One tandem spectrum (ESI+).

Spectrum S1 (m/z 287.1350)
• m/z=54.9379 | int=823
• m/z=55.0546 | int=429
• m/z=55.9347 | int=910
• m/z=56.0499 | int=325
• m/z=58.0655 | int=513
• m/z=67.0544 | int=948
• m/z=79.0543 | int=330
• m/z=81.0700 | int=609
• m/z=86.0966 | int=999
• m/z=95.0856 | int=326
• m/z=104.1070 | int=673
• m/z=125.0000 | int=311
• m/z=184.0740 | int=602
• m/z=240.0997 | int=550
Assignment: By mass alone: 104.1070 C5H14NO+, 95.0856 C7H11+, 86.0966 C5H12N+, 81.0700 C6H9+, 79.0543 C6H7+, 67.0544 C5H7+, 58.0655 C3H8N+, 56.0499 C3H6N+, 55.0546 C4H7+. Commonly read as 104.1070 (choline), though other structures fit. RT = 13.0 min

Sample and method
Species: Homo sapiens
Instrument: Q Exactive
Study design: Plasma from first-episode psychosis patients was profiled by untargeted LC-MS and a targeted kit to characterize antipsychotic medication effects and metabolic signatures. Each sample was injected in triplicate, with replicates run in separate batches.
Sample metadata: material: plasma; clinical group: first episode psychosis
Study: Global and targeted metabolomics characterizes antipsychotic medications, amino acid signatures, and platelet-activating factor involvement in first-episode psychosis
